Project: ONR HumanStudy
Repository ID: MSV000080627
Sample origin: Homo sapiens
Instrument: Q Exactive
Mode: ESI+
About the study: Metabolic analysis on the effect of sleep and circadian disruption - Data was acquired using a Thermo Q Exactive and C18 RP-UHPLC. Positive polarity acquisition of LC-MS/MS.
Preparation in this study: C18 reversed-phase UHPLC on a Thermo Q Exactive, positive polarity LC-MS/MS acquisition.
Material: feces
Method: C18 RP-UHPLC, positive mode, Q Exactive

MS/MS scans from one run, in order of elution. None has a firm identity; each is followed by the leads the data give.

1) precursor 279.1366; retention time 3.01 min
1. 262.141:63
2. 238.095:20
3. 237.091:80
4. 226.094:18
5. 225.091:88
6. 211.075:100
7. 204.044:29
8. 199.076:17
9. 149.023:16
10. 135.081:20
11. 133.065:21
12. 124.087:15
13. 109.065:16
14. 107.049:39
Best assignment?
Neutral losses: C3H6 to 237.091, C5H8 to 211.075. Formula candidates: C11H23N2O4S+ 0.25; C19H19O2+ 0.12. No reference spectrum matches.

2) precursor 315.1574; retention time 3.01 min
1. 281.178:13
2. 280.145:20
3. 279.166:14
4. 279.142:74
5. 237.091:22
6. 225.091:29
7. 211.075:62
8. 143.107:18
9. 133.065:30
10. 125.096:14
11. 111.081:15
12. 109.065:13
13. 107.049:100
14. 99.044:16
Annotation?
Fragment formulas: 237.091 C16H13O2+, 225.091 C15H13O2+, 211.075 C14H11O2+, 143.107 C8H15O2+, 133.065 C9H9O+, 107.049 C7H7O+. Tentatively Oc1ccc2cc1Oc1ccc(cc1)CCC(O)CC(O)CC2 or a related isomer (C19H22O4, [M+H]+). Confidence 0.50.
Candidates for C19H22O4 [M+H]+, with the chance of each: Oc1ccc2cc1Oc1ccc(cc1)CCC(O)CC(O)CC2: 19%; Oc1ccc2cc1Oc1ccc(cc1)C(O)CC(O)CCCC2: 3%; other: 78%

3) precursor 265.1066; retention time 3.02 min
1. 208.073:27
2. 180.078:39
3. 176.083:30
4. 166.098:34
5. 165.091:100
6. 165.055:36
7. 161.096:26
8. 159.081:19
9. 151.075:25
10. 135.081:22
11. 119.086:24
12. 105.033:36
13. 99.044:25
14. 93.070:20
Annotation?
Main product ions: 165.091 C10H13O2+, 165.055 C9H9O3+, 105.033 C7H5O+. Likely formula C14H16O5 ([M+H]+, ion C14H17O5+). Confidence 0.74.

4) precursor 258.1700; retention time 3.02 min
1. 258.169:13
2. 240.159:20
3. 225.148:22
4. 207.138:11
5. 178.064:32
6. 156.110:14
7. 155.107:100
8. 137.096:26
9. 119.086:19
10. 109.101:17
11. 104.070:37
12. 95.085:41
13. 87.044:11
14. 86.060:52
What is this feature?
Neutral losses: H2O to 240.159. Peaks explained: 155.107 C9H15O2+, 104.070 C4H10NO2+, 95.085 C7H11+, 86.060 C4H8NO+. Likely formula C13H23NO4 ([M+H]+, ion C13H24NO4+). Confidence 0.87.

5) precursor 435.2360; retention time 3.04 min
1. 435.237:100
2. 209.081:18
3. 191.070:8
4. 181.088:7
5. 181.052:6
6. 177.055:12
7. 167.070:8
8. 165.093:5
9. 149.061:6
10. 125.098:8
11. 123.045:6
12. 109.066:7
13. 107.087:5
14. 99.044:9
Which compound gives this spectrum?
Small ions: 123.045 C7H7O2+. No formula scored well. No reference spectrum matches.

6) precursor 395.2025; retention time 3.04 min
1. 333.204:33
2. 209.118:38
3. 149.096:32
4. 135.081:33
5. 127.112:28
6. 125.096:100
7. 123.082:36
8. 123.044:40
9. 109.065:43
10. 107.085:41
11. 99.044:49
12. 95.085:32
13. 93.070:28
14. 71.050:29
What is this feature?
Small ions: 107.085 C8H11+, 95.085 C7H11+, 93.070 C7H9+, 71.050 C4H7O+. Formula candidates: C16H31N2O9+ 0.20. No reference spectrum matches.

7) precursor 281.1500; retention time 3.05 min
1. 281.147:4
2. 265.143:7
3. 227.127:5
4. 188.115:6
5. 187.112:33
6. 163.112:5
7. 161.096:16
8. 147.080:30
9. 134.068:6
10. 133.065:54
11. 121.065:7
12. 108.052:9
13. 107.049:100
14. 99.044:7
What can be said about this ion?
Formula candidates: C14H21N2O4+ 0.39. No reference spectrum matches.

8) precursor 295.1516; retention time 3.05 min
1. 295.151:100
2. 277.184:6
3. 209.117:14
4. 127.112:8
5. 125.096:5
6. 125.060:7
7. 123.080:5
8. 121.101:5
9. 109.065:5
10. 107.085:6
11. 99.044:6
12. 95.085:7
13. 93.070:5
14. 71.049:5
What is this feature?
Likely inorganic or metal-containing ion. A better scan would help confirm this. Confidence 0.75.

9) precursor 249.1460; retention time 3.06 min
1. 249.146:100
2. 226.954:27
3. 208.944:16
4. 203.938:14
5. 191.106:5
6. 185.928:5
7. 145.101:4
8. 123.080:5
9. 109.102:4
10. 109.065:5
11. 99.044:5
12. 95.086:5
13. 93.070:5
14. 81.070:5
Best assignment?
Small ions: 95.086 C7H11+, 93.070 C7H9+, 81.070 C6H9+. No formula scored well. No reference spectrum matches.

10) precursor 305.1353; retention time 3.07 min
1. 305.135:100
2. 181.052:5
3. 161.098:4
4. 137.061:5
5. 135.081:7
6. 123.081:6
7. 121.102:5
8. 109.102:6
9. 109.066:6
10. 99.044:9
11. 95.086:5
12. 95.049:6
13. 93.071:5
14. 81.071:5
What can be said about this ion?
Composition C15H22NaO5+; not identified further. A better scan would help confirm this.

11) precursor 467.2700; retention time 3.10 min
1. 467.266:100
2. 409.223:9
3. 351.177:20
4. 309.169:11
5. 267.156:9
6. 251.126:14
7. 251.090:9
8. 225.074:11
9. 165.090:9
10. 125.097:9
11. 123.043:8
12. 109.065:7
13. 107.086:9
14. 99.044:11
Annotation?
Small ions: 109.065 C7H9O+, 107.086 C8H11+. No formula scored well. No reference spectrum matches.

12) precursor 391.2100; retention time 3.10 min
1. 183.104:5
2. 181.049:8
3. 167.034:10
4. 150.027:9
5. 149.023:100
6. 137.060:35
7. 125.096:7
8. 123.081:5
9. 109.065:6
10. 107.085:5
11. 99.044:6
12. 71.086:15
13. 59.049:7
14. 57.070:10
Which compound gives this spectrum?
Small ions: 107.085 C8H11+, 71.086 C5H11+, 59.049 C3H7O+, 57.070 C4H9+. No formula scored well. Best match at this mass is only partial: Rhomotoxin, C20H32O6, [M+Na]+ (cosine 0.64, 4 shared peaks).

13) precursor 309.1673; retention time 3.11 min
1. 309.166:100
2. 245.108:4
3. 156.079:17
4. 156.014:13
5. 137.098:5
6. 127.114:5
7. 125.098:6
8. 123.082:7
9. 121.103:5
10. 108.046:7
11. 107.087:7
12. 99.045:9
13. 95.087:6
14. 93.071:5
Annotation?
No formula scored well. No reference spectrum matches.

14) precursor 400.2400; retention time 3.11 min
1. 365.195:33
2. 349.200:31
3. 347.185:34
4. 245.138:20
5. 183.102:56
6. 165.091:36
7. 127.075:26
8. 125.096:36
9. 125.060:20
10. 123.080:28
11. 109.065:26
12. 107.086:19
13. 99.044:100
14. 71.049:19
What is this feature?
Small ions: 107.086 C8H11+. No formula scored well. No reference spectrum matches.

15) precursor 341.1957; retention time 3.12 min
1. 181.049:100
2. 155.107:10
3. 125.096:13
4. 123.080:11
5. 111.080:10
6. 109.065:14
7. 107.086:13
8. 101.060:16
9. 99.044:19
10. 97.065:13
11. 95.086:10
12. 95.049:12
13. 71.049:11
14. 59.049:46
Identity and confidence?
Tentative composition C18H29O6+. Another ion of the same compound would help confirm this. Confidence 0.76.

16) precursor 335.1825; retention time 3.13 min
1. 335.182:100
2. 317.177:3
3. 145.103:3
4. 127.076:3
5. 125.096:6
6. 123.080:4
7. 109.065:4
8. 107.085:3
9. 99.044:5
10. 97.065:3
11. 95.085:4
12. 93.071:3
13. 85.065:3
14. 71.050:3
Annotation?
Likely formula C17H28O5 ([M+Na]+, ion C17H28NaO5+). A better scan would help confirm this. Confidence 0.74.

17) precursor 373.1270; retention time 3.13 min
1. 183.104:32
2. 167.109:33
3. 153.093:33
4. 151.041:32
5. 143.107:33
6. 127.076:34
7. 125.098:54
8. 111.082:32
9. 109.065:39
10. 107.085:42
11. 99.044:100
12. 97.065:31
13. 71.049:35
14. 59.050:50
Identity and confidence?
Small ions: 107.085 C8H11+, 59.050 C3H7O+. No formula scored well. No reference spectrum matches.

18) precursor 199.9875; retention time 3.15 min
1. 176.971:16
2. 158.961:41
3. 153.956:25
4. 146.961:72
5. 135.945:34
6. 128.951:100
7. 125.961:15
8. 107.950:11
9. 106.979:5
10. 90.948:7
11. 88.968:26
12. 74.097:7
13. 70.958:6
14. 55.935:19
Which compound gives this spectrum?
Likely inorganic or metal-containing ion. Confidence 0.80.

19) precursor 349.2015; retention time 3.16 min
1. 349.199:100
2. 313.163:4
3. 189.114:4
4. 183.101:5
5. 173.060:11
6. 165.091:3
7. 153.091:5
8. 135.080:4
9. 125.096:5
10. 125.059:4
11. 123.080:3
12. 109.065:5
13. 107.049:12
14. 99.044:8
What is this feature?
Composition C20H29O5+; not identified further. A better scan would help confirm this. Confidence 0.97.

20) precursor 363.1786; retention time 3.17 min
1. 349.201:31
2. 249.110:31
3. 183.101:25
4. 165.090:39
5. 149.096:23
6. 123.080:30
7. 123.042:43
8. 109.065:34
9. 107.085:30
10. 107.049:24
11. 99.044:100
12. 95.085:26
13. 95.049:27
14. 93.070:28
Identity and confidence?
Tentative composition C18H28NaO6+. Another ion of the same compound would help confirm this. Confidence 0.79.

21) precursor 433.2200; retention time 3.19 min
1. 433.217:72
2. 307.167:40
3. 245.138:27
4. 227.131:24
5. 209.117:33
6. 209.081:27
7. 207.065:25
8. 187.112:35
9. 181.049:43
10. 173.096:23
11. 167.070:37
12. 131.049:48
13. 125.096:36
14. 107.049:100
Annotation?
Formula candidates: C24H33O7+ 0.26. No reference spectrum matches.

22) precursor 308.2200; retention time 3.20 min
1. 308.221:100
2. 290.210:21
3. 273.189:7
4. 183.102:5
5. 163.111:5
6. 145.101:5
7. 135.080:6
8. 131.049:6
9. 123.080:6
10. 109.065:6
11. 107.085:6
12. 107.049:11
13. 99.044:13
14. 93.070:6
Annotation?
Neutral losses: H2O to 290.210. Tentative composition C18H30NO3+. A better scan would help confirm this. Confidence 0.89.

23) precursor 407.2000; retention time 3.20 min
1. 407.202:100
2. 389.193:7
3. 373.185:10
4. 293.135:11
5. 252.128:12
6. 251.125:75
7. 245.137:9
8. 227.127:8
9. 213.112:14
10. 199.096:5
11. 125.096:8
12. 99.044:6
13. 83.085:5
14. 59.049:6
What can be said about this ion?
Small ions: 83.085 C6H11+, 59.049 C3H7O+. Formula candidates: C17H31N2O9+ 0.15. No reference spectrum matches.

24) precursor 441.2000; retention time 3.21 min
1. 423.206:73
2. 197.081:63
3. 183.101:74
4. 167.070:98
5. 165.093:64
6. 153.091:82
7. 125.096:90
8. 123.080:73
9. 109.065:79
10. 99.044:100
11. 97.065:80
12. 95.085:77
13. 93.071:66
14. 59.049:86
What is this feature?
Tentatively Diferuloyl putrescine, COc1cc(C=CC(=O)NCCCCNC(=O)C=Cc2ccc(O)c(OC)c2)ccc1O or a related isomer (C24H28N2O6, [M+H]+). A better scan would help confirm this. Confidence 0.58.
Candidates for C24H28N2O6 [M+H]+, with the chance of each: Diferuloyl putrescine, COc1cc(C=CC(=O)NCCCCNC(=O)C=Cc2ccc(O)c(OC)c2)ccc1O: 27%; COc1ccc(C=CC(=O)NCCCCNC(=O)C=Cc2ccc(OC)c(O)c2)cc1O: 5%; other: 68%

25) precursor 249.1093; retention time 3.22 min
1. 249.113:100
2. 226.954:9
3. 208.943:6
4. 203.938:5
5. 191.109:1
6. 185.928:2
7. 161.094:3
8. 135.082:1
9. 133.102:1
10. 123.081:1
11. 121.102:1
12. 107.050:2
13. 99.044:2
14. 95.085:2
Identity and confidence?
Small ions: 107.050 C7H7O+, 95.085 C7H11+. No formula scored well. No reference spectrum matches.

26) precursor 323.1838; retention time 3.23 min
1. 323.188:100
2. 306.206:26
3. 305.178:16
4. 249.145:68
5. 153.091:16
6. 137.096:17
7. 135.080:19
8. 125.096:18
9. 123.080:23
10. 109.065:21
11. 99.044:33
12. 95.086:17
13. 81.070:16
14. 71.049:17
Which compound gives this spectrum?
Small ions: 95.086 C7H11+, 81.070 C6H9+. No formula scored well. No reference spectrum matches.

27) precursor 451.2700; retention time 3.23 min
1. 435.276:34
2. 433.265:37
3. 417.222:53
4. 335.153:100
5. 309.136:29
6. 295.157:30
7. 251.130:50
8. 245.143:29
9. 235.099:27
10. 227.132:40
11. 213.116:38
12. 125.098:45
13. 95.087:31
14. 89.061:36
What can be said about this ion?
Small ions: 95.087 C7H11+, 89.061 C4H9O2+. No formula scored well. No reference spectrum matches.

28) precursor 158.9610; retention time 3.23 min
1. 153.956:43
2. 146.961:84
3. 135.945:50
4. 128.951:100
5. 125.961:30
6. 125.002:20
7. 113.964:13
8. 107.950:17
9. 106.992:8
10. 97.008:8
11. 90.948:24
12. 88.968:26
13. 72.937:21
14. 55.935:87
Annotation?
Likely inorganic or metal-containing ion. Confidence 0.80.

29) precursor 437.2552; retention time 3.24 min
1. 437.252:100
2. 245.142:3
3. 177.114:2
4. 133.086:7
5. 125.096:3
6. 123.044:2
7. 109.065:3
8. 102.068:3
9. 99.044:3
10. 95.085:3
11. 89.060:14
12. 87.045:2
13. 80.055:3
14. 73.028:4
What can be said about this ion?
Small ions: 95.085 C7H11+, 89.060 C4H9O2+, 87.045 C4H7O2+, 73.028 C3H5O2+. No formula scored well. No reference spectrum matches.
